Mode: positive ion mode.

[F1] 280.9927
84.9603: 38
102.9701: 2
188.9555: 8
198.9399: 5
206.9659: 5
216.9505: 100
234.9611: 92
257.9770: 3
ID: Reads as inorganic or metal-containing ion. tR 0.7 min.

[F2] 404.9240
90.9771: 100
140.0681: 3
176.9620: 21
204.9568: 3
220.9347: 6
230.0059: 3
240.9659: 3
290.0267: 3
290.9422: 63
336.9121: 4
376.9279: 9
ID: Reads as inorganic or metal-containing ion. tR 0.7 min.

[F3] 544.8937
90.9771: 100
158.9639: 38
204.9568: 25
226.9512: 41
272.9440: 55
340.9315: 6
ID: Reads as inorganic or metal-containing ion. tR 0.7 min.

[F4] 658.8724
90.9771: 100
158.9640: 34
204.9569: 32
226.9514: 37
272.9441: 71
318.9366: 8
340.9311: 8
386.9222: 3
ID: Reads as inorganic or metal-containing ion. tR 0.7 min.

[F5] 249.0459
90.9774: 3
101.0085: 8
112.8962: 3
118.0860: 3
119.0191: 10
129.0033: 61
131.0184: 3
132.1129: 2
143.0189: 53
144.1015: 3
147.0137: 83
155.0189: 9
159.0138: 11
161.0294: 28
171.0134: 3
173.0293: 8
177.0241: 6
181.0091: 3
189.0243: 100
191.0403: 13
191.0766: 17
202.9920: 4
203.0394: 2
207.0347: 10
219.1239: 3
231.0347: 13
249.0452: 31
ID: Neutral losses: H2O to 231.0347, C2H2O to 207.0347, C2H4O2 to 189.0243. tR 0.8 min.

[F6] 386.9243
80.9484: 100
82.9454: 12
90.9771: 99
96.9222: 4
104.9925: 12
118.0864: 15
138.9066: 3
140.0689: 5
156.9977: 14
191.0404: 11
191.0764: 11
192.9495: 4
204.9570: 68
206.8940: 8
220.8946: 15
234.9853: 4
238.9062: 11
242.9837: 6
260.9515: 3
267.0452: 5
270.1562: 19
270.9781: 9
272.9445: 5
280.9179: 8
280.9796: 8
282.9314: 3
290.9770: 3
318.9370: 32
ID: Reads as inorganic or metal-containing ion. A better scan would help confirm this. tR 0.8 min.

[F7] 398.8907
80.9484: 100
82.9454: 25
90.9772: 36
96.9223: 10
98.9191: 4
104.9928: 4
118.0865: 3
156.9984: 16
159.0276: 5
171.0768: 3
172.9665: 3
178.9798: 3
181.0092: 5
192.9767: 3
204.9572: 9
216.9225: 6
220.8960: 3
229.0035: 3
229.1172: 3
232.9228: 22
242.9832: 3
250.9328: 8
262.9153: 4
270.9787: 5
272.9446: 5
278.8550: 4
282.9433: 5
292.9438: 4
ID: Reads as inorganic or metal-containing ion. tR 0.8 min.

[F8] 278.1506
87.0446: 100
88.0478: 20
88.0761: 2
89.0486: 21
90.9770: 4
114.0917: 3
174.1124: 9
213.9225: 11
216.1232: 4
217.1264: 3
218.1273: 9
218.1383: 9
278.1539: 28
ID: Best ion formula, uncertain: C12H22NO6+. The selected precursor is its M+2 isotope peak. tR 1.2 min.

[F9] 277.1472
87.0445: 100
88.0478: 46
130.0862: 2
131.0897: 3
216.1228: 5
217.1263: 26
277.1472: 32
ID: Best ion formula, uncertain: C12H22NO6+. Class: Carboxylic acids and derivatives. The selected precursor is its M+1 isotope peak. tR 1.2 min.

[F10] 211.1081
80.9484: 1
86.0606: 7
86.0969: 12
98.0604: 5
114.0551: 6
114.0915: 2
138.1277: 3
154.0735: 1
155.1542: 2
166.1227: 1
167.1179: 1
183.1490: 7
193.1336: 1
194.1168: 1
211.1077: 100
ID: Ion C10H15N2O3+, likely [M+H]+ of C10H14N2O3; structure open. Class: Carboxylic acids and derivatives. tR 1.2 min.
Candidates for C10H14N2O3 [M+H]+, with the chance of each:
- Cyclic-Pro-hyp, O=C1C2CC(O)CN2C(=O)C2CCCN12 0.39
- Pelopurin A, O=C1C2CCCN2C(=O)C2(O)CCCN12 0.04
- not listed 0.57
Peaks:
- 211.1077 C10H15N2O3+ (precursor)
- 167.1179 C9H15N2O+ (CO2 lost)
- 114.0915 C6H12NO+ (C4H3NO2 lost)
- 114.0551 C5H8NO2+ (C5H7NO lost)
- 98.0604 C5H8NO+
- 86.0969 C5H12N+
- 86.0606 C4H8NO+

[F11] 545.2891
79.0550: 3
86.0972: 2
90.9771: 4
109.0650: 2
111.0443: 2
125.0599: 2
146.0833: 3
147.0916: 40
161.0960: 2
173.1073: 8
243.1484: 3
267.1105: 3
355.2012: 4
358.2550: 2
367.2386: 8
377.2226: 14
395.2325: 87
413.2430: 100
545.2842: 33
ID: By mass alone: 173.1073 C11H13N2+, 147.0916 C9H11N2+. tR 3.6 min.

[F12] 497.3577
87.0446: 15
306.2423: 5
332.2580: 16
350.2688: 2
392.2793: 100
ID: Best ion formula, uncertain: C27H49N2O6+. tR 3.8 min.
Candidates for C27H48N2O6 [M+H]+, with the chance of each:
- CCCCCCCCCc1cc(CN(CCO)CCO)c(O)c(CN(CCO)CCOC(C)=O)c1 (in silico) 0.12
- not listed 0.88
Peaks:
- 392.2793 C23H38NO4+
- 332.2580 C21H34NO2+
- 306.2423 C19H32NO2+
- 87.0446 C4H7O2+

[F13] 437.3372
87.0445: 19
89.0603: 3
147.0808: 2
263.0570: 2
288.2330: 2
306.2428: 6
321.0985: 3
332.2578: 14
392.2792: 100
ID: Best ion formula, uncertain: C25H45N2O4+. tR 4.0 min.
Peaks:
- 392.2792 C23H38NO4+ (C2H7N lost)
- 332.2578 C21H34NO2+
- 306.2428 C19H32NO2+
- 87.0445 C4H7O2+

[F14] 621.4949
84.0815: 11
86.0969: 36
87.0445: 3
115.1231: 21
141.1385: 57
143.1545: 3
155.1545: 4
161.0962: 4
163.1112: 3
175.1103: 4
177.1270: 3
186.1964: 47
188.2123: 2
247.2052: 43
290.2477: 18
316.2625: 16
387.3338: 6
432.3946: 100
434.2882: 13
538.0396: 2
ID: By mass alone: 141.1385 C8H17N2+, 115.1231 C6H15N2+, 86.0969 C5H12N+, 84.0815 C5H10N+. tR 4.1 min.

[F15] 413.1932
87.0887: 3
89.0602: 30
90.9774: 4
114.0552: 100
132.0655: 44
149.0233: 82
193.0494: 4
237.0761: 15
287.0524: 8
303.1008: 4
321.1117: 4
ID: By mass alone: 132.0655 C5H10NO3+, 114.0552 C5H8NO2+, 89.0602 C4H9O2+. Tentative formulas, best first: C19H29N2O8+ (score 0.11, explains 84%). tR 4.1 min.

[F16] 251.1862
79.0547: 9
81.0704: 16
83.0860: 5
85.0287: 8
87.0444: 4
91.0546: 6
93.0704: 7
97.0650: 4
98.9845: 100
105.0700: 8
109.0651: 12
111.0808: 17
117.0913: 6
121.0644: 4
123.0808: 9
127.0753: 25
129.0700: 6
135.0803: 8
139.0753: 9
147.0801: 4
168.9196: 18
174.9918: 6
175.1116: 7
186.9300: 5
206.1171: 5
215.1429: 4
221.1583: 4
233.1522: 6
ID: Best ion formula, uncertain: C12H27O5+. The call may need more than this one scan. Much of the strong signal is not assigned to this ion. tR 4.5 min.

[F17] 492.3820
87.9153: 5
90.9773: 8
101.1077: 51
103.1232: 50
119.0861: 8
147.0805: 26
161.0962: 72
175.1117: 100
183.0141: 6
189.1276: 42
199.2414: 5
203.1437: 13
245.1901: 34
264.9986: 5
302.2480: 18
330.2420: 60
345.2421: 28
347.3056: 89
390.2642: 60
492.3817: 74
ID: By mass alone: 119.0861 C9H11+, 103.1232 C5H15N2+, 101.1077 C5H13N2+. tR 4.6 min.

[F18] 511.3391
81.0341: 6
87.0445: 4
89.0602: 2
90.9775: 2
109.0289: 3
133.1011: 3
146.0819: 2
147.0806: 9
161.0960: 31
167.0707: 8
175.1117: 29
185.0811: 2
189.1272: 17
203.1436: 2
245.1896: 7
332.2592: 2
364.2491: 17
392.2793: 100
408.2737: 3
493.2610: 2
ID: Best ion formula, uncertain: C27H47N2O7+. tR 4.6 min.
Peaks:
- 392.2793 C23H38NO4+
- 364.2491 C21H34NO4+
- 245.1896 C17H25O+
- 189.1272 C13H17O+
- 175.1117 C12H15O+
- 167.0707 C9H11O3+
- 161.0960 C11H13O+
- 147.0806 C10H11O+
- 81.0341 C5H5O+

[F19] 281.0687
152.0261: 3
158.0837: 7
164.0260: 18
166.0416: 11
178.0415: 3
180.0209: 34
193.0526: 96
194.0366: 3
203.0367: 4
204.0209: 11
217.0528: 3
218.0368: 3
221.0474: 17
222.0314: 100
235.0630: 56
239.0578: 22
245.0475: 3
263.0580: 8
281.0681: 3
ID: Tentatively 2-acetamido-3-(6-chloro-1H-indol-3-yl)propanoic acid, CC(=O)NC(Cc1c[nH]c2cc(Cl)ccc12)C(=O)O or a related isomer (C13H13ClN2O3, [M+H]+). Class: Carboxylic acids and derivatives. tR 4.7 min.
Peaks:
- 281.0681 C13H14ClN2O3+ (precursor)
- 263.0580 C13H12ClN2O2+ (H2O lost)
- 239.0578 C11H12ClN2O2+ (C2H2O lost)
- 235.0630 C12H12ClN2O+ (CH2O2 lost)
- 222.0314 C11H9ClNO2+ (C2H5NO lost)
- 221.0474 C11H10ClN2O+ (C2H4O2 lost)
- 204.0209 C11H7ClNO+ (C2H7NO2 lost)
- 203.0367 C11H8ClN2+ (C2H6O3 lost)
- 193.0526 C10H10ClN2+ (C3H4O3 lost)
- 180.0209 C9H7ClNO+
- 166.0416 C9H9ClN+
- 164.0260 C9H7ClN+

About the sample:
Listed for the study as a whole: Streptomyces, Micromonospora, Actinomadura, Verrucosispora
MS platform: Q Exactive
Preparation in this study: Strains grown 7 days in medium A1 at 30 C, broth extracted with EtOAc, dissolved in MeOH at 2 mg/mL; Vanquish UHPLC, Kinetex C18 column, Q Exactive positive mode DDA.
Extract: ethyl acetate
Medium: medium A1
Strain: PTE-015
Material: bacterial culture crude extract
Time: 7 days
Method: Q Exactive, C18, positive mode
Project: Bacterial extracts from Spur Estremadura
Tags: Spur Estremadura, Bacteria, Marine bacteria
